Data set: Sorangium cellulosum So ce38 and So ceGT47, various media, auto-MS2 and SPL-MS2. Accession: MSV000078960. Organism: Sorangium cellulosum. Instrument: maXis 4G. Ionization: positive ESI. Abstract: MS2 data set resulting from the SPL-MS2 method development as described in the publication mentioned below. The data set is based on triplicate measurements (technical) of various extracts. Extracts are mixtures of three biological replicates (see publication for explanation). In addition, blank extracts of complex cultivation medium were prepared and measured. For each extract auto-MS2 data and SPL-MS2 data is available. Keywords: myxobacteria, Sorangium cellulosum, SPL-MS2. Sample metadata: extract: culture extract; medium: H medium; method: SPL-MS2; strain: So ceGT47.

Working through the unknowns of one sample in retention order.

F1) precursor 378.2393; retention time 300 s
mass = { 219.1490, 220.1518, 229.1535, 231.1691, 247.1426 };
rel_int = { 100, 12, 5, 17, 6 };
ion = ["C13H19N2O+", "", "C11H21N2O3+", "C11H23N2O3+", "C14H19N2O2+"]
Annotation: Tentatively Phe-Val-Ile, CCC(C)C(NC(=O)C(NC(=O)C(N)Cc1ccccc1)C(C)C)C(=O)O or a related isomer (C20H31N3O4, [M+H]+). (p = 0.51).
Structure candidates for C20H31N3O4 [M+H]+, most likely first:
  Phe-Val-Ile, CCC(C)C(NC(=O)C(NC(=O)C(N)Cc1ccccc1)C(C)C)C(=O)O (0.37)
  Phe-Val-Leu, CC(C)CC(NC(=O)C(NC(=O)C(N)Cc1ccccc1)C(C)C)C(=O)O (0.03)
  none of these (0.60)

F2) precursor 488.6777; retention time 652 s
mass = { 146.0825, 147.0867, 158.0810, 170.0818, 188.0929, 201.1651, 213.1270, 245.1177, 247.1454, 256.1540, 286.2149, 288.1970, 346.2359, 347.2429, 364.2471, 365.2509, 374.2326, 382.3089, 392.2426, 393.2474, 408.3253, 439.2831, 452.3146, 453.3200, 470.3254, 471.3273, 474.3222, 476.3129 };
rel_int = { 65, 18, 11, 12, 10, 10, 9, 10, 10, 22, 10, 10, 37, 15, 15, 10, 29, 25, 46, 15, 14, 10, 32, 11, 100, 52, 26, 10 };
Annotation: By mass alone: 170.0818 C8H12NO3+.

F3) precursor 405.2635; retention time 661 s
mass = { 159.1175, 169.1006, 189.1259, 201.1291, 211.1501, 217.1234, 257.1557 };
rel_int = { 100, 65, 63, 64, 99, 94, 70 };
ion = ["C12H15+", "C13H13+", "C13H17O+", "", "", "C14H17O2+", ""]
Annotation: Ion formula probably C24H37O5+. (p = 0.52).
Structure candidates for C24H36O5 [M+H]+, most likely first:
  Diacetoxy Asperdiol, C=C(C)C1CCC(C)=CCCC2(C)OC2CCC(COC(C)=O)=CC1OC(C)=O (0.42)
  none of these (0.58)

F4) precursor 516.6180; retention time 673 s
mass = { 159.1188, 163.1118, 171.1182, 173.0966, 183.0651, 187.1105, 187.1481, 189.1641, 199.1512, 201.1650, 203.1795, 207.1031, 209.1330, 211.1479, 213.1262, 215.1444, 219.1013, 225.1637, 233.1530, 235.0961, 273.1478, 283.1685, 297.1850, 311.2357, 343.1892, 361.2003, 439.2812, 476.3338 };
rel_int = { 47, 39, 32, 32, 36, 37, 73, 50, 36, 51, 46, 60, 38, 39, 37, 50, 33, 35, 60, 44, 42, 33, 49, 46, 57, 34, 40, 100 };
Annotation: Unassigned.

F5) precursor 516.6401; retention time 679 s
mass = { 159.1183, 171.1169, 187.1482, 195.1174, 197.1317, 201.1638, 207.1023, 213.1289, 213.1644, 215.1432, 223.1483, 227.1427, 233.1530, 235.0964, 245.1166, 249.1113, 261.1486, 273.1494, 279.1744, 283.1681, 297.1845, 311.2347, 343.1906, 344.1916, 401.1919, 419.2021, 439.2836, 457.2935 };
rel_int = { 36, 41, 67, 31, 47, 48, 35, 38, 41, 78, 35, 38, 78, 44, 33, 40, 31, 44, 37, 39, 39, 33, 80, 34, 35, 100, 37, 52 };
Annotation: By mass alone: 171.1169 C13H15+.
